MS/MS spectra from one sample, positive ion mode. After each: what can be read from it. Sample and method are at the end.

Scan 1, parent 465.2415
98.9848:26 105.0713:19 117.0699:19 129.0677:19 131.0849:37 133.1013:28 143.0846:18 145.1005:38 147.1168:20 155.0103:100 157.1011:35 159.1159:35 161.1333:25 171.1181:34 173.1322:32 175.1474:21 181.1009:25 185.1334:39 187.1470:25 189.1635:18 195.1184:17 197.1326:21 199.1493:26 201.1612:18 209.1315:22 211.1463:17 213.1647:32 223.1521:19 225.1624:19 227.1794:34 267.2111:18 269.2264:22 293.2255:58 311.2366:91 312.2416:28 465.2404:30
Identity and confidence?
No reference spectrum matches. No formula scored well. By mass alone: 173.1322 C13H17+, 161.1333 C12H17+, 157.1011 C12H13+, 147.1168 C11H15+, 145.1005 C11H13+, 133.1013 C10H13+, 131.0849 C10H11+, 117.0699 C9H9+. Retention time: 7.4 min.

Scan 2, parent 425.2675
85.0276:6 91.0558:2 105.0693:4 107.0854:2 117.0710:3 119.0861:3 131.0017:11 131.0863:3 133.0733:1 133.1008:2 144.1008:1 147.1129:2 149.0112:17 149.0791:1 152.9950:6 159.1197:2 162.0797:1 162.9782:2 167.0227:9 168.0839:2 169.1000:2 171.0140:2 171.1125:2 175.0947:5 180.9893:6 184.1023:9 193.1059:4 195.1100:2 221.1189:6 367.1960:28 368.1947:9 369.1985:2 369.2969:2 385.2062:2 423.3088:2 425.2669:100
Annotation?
The ion is C25H38NaO4+. Another ion of the same compound would help confirm this. Retention time: 8.0 min.

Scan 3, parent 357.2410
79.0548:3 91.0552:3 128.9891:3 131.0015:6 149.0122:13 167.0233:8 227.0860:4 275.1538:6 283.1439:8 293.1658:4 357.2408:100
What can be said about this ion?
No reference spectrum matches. No formula scored well. By mass alone: 91.0552 C7H7+, 79.0548 C6H7+. Possible markers: 91.0552 (benzyl or tropylium). Retention time: 7.5 min.

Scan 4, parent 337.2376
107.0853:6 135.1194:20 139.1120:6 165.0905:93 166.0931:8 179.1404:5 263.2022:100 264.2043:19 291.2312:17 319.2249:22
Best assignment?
Best ion formula, uncertain: C20H33O4+. Another ion of the same compound would help confirm this. Retention time: 7.7 min.

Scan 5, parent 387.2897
79.0545:50[C6H7+] 91.0540:91[C7H7+] 93.0701:40[C7H9+] 95.0483:22[C6H7O+] 95.0847:42[C7H11+] 105.0704:73[C8H9+] 107.0845:49[C8H11+] 117.0692:56[C9H9+] 119.0857:81[C9H11+] 121.1019:27[C9H13+] 128.0622:24[C10H8+•] 129.0694:58[C10H9+] 131.0852:100[C10H11+] 133.1002:54[C10H13+] 143.0848:56[C11H11+] 145.1013:80[C11H13+] 146.1051:23 147.1168:44[C11H15+] 157.1021:31 159.1173:63[C12H15+] 161.1343:27 169.1033:26 171.1171:59[C13H15+] 173.1325:40[C13H17+] 175.1491:24[C13H19+] 183.1152:31 185.1324:40[C14H17+] 187.1467:24[C14H19+] 197.1325:24[C15H17+] 199.1464:23 211.1490:26[C16H19+] 213.1658:35 225.1625:26[C17H21+] 295.2434:82[C22H31+] 385.2767:61 387.2886:56[C25H39O3+ (precursor)]
Identity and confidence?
A weak lead: MG 22:5, C25H40O4, [M+H-H2O]+. Confidence 0.63. Retention time: 8.0 min.

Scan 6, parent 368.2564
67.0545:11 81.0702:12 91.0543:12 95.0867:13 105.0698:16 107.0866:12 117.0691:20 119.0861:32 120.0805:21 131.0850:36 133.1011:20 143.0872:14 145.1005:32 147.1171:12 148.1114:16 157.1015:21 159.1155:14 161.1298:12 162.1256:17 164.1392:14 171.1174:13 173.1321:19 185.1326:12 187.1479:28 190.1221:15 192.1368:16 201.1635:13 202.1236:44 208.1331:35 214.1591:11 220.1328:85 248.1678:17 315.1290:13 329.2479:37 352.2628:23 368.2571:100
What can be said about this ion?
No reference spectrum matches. No formula scored well. By mass alone: 173.1321 C13H17+, 171.1174 C13H15+, 157.1015 C12H13+, 148.1114 C10H14N+, 147.1171 C11H15+, 145.1005 C11H13+, 133.1011 C10H13+, 131.0850 C10H11+, 120.0805 C8H10N+, 119.0861 C9H11+, 117.0691 C9H9+, 105.0698 C8H9+, 91.0543 C7H7+, 81.0702 C6H9+, 67.0545 C5H7+. Possible markers: 120.0805 (phenylalanine immonium). Retention time: 7.4 min.

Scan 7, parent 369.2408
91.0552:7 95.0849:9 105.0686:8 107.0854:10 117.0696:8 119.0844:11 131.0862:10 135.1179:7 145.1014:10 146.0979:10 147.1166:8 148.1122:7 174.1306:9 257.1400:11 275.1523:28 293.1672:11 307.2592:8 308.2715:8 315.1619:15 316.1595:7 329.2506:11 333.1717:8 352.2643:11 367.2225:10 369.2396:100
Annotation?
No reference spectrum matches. No formula scored well. By mass alone: 148.1122 C10H14N+, 147.1166 C11H15+, 145.1014 C11H13+, 131.0862 C10H11+, 117.0696 C9H9+, 107.0854 C8H11+, 95.0849 C7H11+, 91.0552 C7H7+. Possible markers: 91.0552 (benzyl or tropylium). Retention time: 7.4 min.

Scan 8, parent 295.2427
91.0553:16 93.0698:13[C7H9+] 105.0694:18[C8H9+] 117.0692:25[C9H9+] 119.0857:25[C9H11+] 121.1016:12[C9H13+] 129.0688:27[C10H9+] 131.0848:42[C10H11+] 133.1027:20 135.1162:11[C10H15+] 141.0698:11[C11H9+] 143.0847:40[C11H11+] 145.1017:32[C11H13+] 147.1165:14[C11H15+] 155.0853:17[C12H11+] 157.1019:38[C12H13+] 159.1165:19[C12H15+] 161.1311:14 169.1004:22[C13H13+] 171.1175:36[C13H15+] 173.1322:22[C13H17+] 183.1167:22[C14H15+] 185.1328:31[C14H17+] 187.1477:11[C14H19+] 197.1344:18 199.1473:19[C15H19+] 211.1477:24[C16H19+] 213.1655:24 215.1775:11 225.1637:22[C17H21+] 226.1671:11 227.1770:10 239.1806:14[C18H23+] 253.1947:15[C19H25+] 293.2254:13 295.2418:100[C22H31+ (precursor)]
Which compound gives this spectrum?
Best ion formula, uncertain: C22H31+. Confidence 0.82. Retention time: 8.0 min.

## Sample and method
Source given for the study: food metagenome
MS platform: maXis
Study design: A large collection of diverse food and beverage samples analysed by untargeted LC-MS/MS under the Global FoodOmics protocol. The data are used to build a food chemical inventory and molecular family trees (Qemistree). There is no experimental intervention.
Material: silversides 12
Method: dilution 1x
Dataset: GFOP - subsets - Qemistree
Tags: food, global foodomics
Repository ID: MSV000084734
